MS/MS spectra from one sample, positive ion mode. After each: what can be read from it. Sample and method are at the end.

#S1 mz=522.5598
* 57.0708 / 3 = C4H9+
* 71.0864 / 2 = C5H11+
* 85.1018 / 1 = C6H13+
* 102.0919 / 1 = C5H12NO+
* 116.1075 / 1 = C6H14NO+
* 252.2688 / 1 = C17H34N+
* 270.2793 / 10 = C17H36NO+
* 284.3311 / 4 = C19H42N+
* 298.3098 / 1 = C19H40NO+
* 522.5612 / 100 = precursor
Interpretation: Ion C35H72NO+, likely [M+H]+ of C35H71NO; structure open. RT 11.9 min.
Candidates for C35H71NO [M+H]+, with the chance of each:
- CCCCCCCCCCCCCCCCCCN(C)C(=O)CCCCCCCCCCCCCCC (in silico) (18%)
- N-octadecylheptadecanamide, CCCCCCCCCCCCCCCCCCNC(=O)CCCCCCCCCCCCCCCC (3%)
- something else (79%)

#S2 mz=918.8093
* 67.0551 / 53 = C5H7+
* 81.0706 / 61 = C6H9+
* 93.0705 / 45 = C7H9+
* 95.0861 / 56 = C7H11+
* 261.2213 / 100 = C18H29O+
* 573.4890 / 43 = C37H65O4+
* 577.5199 / 43 = C37H69O4+
* 599.5037 / 67
* 600.5076 / 44
* 855.7451 / 39 = C55H99O6+
Interpretation: Ion C57H108NO7+, likely [M+NH4]+ of C57H104O7; structure open. Class: Glycerolipids. RT 11.9 min.

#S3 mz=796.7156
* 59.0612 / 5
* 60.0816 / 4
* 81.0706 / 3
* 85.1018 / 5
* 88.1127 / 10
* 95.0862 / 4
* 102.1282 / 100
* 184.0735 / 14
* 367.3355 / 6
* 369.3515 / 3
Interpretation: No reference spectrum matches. Formula: undetermined. Low-mass fragments fit 102.1282 C6H16N+, 88.1127 C5H14N+, 59.0612 C2H7N2+. RT 11.9 min.

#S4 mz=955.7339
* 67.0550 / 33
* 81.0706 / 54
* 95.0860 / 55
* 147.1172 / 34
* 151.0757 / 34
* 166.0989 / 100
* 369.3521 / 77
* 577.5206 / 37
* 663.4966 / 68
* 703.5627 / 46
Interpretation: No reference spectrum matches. Formula: undetermined. Low-mass fragments fit 147.1172 C11H15+, 95.0860 C7H11+, 81.0706 C6H9+, 67.0550 C5H7+. RT 12.0 min.

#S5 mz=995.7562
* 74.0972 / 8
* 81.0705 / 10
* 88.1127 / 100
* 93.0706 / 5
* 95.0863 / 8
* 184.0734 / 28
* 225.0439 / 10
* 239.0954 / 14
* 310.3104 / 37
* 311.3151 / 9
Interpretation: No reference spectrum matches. Formula: undetermined. Low-mass fragments fit 95.0863 C7H11+, 88.1127 C5H14N+, 81.0705 C6H9+, 74.0972 C4H12N+. RT 12.1 min.

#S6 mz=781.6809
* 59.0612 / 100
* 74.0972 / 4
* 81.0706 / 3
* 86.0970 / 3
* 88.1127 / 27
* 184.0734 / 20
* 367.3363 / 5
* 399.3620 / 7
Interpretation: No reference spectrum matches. Formula: undetermined. Low-mass fragments fit 88.1127 C5H14N+, 59.0612 C2H7N2+. RT 12.2 min.

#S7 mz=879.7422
* 67.0551 / 27 = C5H7+
* 69.0708 / 21 = C5H9+
* 81.0706 / 41 = C6H9+
* 83.0861 / 20 = C6H11+
* 95.0862 / 50 = C7H11+
* 577.5239 / 23 = C37H69O4+
* 578.5224 / 19
* 579.5323 / 31 = C35H72NaO4+
* 605.5488 / 30 = C37H74NaO4+
* 879.7393 / 100 = precursor
Interpretation: Ion C55H100NaO6+, likely [M+Na]+ of C55H100O6; structure open. Class: Glycerolipids. This scan alone may not settle the call. RT 13.4 min.

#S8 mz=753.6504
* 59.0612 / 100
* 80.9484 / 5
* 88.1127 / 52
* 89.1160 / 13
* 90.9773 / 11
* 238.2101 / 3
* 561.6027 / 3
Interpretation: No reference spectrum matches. Formula: undetermined. Low-mass fragments fit 88.1127 C5H14N+, 59.0612 C2H7N2+. RT 15.8 min.

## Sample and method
Source: Homo sapiens
Extract: chloroform/methanol (2:1)
Material: plasma
Title: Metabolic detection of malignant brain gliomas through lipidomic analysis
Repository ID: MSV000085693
